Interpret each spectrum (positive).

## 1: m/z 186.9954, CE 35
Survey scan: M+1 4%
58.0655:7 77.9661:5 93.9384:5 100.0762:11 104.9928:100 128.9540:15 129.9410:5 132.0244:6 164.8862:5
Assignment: No annotation. Observed at 470 s.

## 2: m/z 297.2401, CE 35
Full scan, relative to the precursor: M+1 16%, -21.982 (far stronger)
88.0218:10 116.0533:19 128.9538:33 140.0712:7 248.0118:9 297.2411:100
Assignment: Ion formula C16H34NaO3+; adduct and structure open. Another ion of the same compound would help confirm this. Observed at 470 s.

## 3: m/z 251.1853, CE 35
57.0338:16[C3H5O+] 58.0370:5 59.0495:100[C3H7O+] 68.0906:7 76.1088:5 128.9542:33 144.9280:44 154.0375:6 176.1034:6 223.2842:5 226.1319:6
Assignment: C12H27O5+; most likely C12H26O5 as [M+H]+. No structure assigned. Likely class: Organooxygen compounds. A better scan would help confirm this. (p = 0.92) The spectrum may be mixed. Observed at 470 s.
Ranked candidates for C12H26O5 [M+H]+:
Tetrapropylene glycol, CC(O)COC(C)COC(C)COC(C)CO: 0.47
CC(O)COC(C)COCC(C)OCC(C)O: 0.05
1-[2-[2-(2-hydroxypropoxy)propoxy]propoxy]propan-2-ol, CC(O)COCC(C)OCC(C)OCC(C)O: 0.04
CC(O)COCC(C)OC(C)COCC(C)O: 0.04
3-[3-[3-(3-hydroxypropoxy)propoxy]propoxy]propan-1-ol, OCCCOCCCOCCCOCCCO: 0.04
none of these: 0.36

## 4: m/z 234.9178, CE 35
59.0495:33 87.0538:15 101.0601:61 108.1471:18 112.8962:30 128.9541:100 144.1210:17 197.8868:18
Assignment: Likely inorganic or metal-containing ion. (p = 0.80) The spectrum may be mixed. Observed at 471 s.

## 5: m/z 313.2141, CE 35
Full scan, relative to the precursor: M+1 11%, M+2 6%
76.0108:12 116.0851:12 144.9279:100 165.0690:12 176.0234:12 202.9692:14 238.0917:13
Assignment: Ion formula C16H34KO3+; adduct and structure open. Another ion of the same compound would help confirm this. Much of the strong signal is not assigned to this ion. Observed at 471 s.

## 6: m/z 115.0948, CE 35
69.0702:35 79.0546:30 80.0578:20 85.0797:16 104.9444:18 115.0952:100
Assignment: Ion formula C6H12NO+; adduct and structure open. The selected precursor is its M+1 isotope peak. (p = 0.98). Observed at 471 s.

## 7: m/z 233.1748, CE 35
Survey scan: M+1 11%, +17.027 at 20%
57.0338:59[C3H5O+] 58.0699:18 59.0496:100[C3H7O+] 98.9949:21 103.0683:18 188.8158:20
Assignment: Tentative composition C12H25O4+. (p = 0.89). Observed at 471 s.
Ranked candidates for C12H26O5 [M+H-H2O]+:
Tetrapropylene glycol, CC(O)COC(C)COC(C)COC(C)CO: 0.18
none of these: 0.82

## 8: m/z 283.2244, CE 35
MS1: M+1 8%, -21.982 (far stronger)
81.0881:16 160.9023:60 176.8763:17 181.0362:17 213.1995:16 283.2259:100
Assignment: Ion formula C15H32NaO3+; adduct and structure open. Another ion of the same compound would help confirm this. Much of the strong signal is not assigned to this ion. Observed at 472 s.

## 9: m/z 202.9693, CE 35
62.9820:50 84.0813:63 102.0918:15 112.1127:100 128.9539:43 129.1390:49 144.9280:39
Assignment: No annotation. The spectrum may be mixed. Observed at 472 s.

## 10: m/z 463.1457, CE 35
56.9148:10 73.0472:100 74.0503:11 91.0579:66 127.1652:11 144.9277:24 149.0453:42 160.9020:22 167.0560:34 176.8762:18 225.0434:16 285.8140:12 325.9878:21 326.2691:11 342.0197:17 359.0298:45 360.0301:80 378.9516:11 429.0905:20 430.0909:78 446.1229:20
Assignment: Likely siloxane background ion. (p = 0.95). Observed at 472 s.

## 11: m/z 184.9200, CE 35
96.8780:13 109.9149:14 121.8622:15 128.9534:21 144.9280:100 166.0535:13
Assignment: Likely inorganic or metal-containing ion. (p = 0.65). Observed at 472 s.

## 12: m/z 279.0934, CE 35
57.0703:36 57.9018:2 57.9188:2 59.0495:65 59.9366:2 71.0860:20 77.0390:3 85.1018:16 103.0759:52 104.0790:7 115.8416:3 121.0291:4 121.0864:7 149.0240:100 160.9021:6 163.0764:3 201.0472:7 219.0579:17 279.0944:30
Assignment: Tentative composition C18H16OP+. Much of the strong signal is not assigned to this ion. The spectrum may be mixed. Observed at 472 s.

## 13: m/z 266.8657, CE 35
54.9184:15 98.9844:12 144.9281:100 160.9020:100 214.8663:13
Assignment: Likely inorganic or metal-containing ion. A better scan would help confirm this. (p = 0.78). Observed at 472 s.

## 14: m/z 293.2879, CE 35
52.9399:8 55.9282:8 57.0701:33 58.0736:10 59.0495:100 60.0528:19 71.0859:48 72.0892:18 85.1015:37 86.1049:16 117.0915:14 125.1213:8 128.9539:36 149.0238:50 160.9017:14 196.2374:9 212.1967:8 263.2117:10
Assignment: C16H38NO3+; most likely C16H34O3 as [M+NH4]+. No structure assigned. The selected precursor is its M+1 isotope peak. (p = 0.89) The spectrum may be mixed. Observed at 473 s.

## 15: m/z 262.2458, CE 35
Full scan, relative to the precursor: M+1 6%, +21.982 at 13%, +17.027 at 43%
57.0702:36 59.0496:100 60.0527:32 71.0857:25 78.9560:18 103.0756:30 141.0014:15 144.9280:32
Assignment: C15H33O3+; most likely C15H32O3 as [M+H]+. No structure assigned. Likely class: Organooxygen compounds. The selected precursor is its M+1 isotope peak. (p = 0.90). Observed at 473 s.

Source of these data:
Species: Vibrio cholerae
MS platform: Thermo Fusion Orbitrap
This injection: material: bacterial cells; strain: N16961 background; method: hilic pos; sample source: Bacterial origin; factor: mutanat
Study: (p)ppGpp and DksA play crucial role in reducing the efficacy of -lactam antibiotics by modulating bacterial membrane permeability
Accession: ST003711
